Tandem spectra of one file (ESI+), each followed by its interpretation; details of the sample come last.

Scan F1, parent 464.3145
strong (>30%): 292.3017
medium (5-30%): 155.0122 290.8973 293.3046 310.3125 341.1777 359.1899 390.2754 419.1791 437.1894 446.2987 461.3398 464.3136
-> Probably LPE O-18:2, C23H46NO6P, as [M+H]+. A better scan would help confirm this. RT = 406 s.
Peak formulas, by exact mass: 464.3136 C23H47NO6P+ precursor | 390.2754 C20H41NO4P+ (loss of C3H6O2) | 310.3125 C20H40NO+ (loss of C3H7O5P) | 292.3017 C20H38N+ (loss of C3H9O6P)

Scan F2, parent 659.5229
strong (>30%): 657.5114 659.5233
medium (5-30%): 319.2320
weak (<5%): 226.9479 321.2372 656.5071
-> Ion formula C39H72NaO6+; adduct and structure open. RT = 635 s

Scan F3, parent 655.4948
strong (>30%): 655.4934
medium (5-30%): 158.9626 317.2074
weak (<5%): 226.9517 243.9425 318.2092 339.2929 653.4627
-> Ion formula probably C39H68NaO6+. A better scan would help confirm this. RT = 628 s

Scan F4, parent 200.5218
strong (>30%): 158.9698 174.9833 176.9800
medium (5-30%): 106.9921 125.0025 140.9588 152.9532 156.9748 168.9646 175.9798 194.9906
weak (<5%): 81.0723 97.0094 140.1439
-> Likely inorganic or metal-containing ion. RT = 244 s

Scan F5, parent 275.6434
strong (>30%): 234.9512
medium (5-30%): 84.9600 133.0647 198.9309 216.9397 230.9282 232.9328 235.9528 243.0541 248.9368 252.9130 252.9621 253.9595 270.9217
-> Likely inorganic or metal-containing ion. RT = 364 s

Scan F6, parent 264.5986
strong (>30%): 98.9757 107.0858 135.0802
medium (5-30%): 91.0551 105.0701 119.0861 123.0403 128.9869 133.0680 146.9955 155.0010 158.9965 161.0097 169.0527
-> Not annotated. RT = 342 s

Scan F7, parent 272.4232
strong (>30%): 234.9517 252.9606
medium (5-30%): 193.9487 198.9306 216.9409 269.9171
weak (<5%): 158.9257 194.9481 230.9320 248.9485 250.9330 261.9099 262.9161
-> Likely inorganic or metal-containing ion. RT = 276 s

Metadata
Organism: Mus musculus
Acquired on: impact
Study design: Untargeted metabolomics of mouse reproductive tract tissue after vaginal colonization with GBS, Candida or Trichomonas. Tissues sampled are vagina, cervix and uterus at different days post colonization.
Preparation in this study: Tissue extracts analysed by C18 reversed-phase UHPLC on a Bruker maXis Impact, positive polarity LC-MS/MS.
Method: C18 RP-UHPLC positive maXis Impact
Treatment: GBS colonization
Material: vagina
Keywords: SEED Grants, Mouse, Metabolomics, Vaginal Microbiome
